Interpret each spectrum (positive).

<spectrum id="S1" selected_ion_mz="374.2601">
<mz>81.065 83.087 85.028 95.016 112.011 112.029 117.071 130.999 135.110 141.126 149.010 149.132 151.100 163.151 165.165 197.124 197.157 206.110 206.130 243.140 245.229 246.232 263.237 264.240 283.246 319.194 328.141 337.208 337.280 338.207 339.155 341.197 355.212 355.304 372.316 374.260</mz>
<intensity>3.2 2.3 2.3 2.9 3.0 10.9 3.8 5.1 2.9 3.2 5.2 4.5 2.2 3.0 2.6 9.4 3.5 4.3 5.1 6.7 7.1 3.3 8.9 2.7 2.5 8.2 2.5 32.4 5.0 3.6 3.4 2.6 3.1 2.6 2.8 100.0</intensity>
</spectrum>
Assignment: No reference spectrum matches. No formula scored well. By mass alone: 165.165 C12H21+, 117.071 C9H9+. Retention 6.7 min.

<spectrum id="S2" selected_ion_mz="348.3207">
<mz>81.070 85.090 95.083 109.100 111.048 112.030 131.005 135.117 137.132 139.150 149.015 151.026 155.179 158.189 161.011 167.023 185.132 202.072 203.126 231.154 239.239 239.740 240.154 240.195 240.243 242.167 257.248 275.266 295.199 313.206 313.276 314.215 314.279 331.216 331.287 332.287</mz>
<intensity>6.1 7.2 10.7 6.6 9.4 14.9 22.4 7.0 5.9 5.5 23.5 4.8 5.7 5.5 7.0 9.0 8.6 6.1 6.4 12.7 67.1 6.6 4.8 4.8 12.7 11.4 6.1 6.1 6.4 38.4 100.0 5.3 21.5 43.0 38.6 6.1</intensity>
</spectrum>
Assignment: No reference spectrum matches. No formula scored well. By mass alone: 155.179 C11H23+, 137.132 C10H17+, 135.117 C10H15+, 81.070 C6H9+. Retention 7.0 min.

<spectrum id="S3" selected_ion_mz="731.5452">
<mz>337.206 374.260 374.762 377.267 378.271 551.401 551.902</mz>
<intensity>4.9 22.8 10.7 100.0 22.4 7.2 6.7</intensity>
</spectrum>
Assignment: Ion formula C42H76NaO8+; adduct and structure open. A better scan would help confirm this. Retention 6.7 min.

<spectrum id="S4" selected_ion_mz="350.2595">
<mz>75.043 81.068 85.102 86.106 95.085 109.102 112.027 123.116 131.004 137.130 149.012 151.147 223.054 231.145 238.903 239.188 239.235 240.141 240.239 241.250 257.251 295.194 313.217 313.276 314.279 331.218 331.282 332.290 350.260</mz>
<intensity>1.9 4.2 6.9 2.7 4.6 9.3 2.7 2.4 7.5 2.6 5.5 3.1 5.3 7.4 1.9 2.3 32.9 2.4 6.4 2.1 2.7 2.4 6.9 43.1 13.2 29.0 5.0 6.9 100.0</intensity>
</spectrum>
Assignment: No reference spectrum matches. No formula scored well. By mass alone: 109.102 C8H13+, 85.102 C6H13+. Retention 7.0 min.

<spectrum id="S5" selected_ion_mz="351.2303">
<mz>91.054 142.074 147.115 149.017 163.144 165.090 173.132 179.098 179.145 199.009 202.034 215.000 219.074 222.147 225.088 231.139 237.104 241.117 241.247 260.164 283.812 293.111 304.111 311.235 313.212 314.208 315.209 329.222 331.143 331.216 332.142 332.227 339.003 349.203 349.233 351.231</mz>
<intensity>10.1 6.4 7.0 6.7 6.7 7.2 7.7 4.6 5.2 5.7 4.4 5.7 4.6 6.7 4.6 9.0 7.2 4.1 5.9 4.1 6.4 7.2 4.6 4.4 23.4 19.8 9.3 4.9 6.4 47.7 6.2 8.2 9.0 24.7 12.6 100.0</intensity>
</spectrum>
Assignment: Ion formula C22H32NaO2+; adduct and structure open. This ion alone may not settle the call. Retention 7.0 min.

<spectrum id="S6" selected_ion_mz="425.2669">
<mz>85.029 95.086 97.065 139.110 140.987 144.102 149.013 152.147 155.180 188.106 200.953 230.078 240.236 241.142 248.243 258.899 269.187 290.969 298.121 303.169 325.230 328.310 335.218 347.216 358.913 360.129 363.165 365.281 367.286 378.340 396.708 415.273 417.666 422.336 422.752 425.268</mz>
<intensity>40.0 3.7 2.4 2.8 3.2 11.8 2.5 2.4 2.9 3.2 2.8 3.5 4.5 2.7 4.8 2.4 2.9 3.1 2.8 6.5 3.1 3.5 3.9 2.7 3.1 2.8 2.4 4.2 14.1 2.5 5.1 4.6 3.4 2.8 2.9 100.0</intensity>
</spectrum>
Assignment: Ion formula probably C27H37O4+. A better scan would help confirm this. Retention 6.6 min.

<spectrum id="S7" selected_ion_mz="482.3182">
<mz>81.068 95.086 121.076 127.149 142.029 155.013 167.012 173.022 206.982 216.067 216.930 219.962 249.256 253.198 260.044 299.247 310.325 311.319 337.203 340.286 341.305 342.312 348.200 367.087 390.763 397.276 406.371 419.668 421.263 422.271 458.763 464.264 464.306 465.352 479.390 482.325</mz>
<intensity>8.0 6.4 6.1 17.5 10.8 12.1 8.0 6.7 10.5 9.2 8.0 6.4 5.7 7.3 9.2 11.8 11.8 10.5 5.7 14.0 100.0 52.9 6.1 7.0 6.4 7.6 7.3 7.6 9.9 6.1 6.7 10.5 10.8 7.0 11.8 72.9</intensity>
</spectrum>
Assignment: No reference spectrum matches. No formula scored well. Mass differences fit H2O to 464.306. By mass alone: 127.149 C9H19+, 95.086 C7H11+. Retention 6.9 min.

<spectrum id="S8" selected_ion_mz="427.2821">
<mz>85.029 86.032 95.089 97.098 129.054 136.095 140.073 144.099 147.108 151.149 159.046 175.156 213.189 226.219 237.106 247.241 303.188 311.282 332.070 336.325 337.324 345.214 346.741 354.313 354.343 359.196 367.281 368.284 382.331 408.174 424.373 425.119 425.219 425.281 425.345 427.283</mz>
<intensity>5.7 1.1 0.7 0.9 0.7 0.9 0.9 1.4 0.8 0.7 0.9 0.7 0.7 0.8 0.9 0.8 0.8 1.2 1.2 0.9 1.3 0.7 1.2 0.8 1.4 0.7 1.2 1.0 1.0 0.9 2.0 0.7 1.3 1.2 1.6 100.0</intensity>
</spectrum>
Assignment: Ion formula probably C25H40NaO4+. A better scan would help confirm this. Retention 6.8 min.

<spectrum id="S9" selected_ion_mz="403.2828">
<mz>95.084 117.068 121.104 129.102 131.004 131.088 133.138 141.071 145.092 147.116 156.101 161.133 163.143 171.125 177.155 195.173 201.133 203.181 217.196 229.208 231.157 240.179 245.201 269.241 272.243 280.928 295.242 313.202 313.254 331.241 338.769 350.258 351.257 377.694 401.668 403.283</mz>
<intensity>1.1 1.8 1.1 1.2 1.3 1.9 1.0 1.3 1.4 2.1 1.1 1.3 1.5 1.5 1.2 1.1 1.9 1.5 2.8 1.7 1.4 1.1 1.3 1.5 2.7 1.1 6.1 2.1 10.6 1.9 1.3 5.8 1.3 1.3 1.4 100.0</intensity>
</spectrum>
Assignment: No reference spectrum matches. No formula scored well. By mass alone: 163.143 C7H19N2O2+, 161.133 C12H17+, 141.071 C11H9+. Retention 7.0 min.

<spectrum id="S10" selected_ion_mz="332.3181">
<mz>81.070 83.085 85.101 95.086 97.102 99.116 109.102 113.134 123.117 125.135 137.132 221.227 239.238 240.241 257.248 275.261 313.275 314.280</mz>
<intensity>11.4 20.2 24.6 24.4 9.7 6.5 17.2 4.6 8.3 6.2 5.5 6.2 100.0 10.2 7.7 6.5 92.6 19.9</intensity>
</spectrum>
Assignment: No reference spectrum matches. Formula candidates: C19H42NO3+ 0.28. By mass alone: 123.117 C9H15+, 109.102 C8H13+, 99.116 C7H15+, 97.102 C7H13+, 95.086 C7H11+, 85.101 C6H13+, 83.085 C6H11+, 81.070 C6H9+. Retention 7.0 min.

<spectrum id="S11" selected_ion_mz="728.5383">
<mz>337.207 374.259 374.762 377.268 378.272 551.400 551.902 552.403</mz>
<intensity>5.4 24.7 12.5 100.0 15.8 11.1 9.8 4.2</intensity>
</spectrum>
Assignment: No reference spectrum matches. Formula candidates: C37H80NO8P2+ 0.10. Retention 6.7 min.

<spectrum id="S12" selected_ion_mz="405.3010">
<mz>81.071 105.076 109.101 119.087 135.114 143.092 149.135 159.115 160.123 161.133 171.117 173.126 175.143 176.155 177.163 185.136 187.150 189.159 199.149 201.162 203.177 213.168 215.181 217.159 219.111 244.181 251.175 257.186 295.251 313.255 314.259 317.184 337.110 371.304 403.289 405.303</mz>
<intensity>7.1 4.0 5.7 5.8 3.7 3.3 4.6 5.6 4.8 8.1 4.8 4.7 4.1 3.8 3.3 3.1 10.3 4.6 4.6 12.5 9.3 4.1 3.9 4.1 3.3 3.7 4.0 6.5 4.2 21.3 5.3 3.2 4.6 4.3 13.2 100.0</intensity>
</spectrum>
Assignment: Tentatively the lipid MG 22:5 (C25H40O4, [M+H]+). Retention 6.8 min.

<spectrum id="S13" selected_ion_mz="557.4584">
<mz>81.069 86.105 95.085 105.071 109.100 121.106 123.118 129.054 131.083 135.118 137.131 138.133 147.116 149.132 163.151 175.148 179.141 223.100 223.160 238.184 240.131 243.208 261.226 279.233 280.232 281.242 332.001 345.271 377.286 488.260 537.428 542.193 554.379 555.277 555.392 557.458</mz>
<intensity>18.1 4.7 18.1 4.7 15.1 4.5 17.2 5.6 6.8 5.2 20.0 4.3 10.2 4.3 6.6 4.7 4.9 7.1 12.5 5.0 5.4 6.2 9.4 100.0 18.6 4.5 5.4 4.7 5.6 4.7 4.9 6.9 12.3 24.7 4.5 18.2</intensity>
<assignment>"C6H9+" "" "C7H11+" "C8H9+" "" "" "C9H15+" "C6H9O3+" "" "" "" "" "C11H15+" "C11H17+" "" "C13H19+" "" "" "" "" "" "" "" "C18H31O2+" "" "" "" "" "" "" "" "" "" "" "" "C36H61O4+ (precursor)"</assignment>
</spectrum>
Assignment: Ion formula probably C36H61O4+. Retention 6.8 min.

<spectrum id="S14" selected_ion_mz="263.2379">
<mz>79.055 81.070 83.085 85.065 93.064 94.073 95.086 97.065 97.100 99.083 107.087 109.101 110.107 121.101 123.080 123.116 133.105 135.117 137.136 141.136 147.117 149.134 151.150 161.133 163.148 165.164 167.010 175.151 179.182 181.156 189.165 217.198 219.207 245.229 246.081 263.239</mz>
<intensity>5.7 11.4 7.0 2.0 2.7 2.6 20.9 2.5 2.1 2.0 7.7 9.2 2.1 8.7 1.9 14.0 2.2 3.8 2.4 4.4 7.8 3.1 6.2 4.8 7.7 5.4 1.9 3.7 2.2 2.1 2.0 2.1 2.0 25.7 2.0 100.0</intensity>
<assignment>"C6H7+ (C12H24O lost)" "C6H9+ (C12H22O lost)" "C6H11+ (C12H20O lost)" "C5H9O+ (C13H22 lost)" "" "" "C7H11+ (C11H20O lost)" "C6H9O+ (C12H22 lost)" "" "" "C8H11+ (C10H20O lost)" "C8H13+ (C10H18O lost)" "" "C9H13+ (C9H18O lost)" "C8H11O+ (C10H20 lost)" "C9H15+ (C9H16O lost)" "" "C10H15+ (C8H16O lost)" "" "" "C11H15+ (C7H16O lost)" "" "" "C12H17+ (C6H14O lost)" "C12H19+ (C6H12O lost)" "C12H21+ (C6H10O lost)" "" "" "" "" "C14H21+ (C4H10O lost)" "" "" "" "" "C18H31O+ (precursor)"</assignment>
</spectrum>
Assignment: Ion formula C18H31O+; adduct and structure open. Class: Fatty Acyls. Possibly formed in the source. Retention 6.7 min.

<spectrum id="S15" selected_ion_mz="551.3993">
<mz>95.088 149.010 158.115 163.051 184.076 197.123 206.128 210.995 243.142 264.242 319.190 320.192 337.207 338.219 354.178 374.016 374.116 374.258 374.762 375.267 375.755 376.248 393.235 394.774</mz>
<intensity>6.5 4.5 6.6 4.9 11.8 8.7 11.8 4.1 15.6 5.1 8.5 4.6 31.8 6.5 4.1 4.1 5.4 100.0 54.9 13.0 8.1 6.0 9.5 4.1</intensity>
<assignment>"" "" "" "" "C12H10NO+" "" "" "" "" "" "" "" "" "" "" "" "" "" "" "" "" "" "" ""</assignment>
</spectrum>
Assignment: Ion formula probably C31H56N2O4P+. This ion alone may not settle the call. Retention 6.8 min.

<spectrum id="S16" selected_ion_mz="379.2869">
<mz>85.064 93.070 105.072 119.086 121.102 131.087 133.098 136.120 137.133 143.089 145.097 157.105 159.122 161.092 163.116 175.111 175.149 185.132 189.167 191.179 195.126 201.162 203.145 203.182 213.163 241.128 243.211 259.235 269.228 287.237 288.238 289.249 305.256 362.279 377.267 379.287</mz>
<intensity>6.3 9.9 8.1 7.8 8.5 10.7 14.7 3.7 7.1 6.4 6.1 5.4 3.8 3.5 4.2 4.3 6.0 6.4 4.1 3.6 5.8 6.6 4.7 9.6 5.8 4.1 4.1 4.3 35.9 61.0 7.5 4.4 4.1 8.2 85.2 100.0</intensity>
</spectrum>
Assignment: Ion formula C23H39O4+; adduct and structure open. Retention 6.7 min.

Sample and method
Organism or sample type: Homo sapiens
Acquired on: impact
Study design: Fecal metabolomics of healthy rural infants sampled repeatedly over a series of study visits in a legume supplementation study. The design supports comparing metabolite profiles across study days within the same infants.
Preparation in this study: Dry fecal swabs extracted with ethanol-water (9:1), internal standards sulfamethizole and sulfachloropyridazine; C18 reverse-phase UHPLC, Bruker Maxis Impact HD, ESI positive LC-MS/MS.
Sample metadata: extract: ethanol-water (9:1); material: feces; clinical group: healthy; method: C18 reverse phase, ESI positive, Maxis Impact HD; time: day 2
Study: Malawi Legume Study
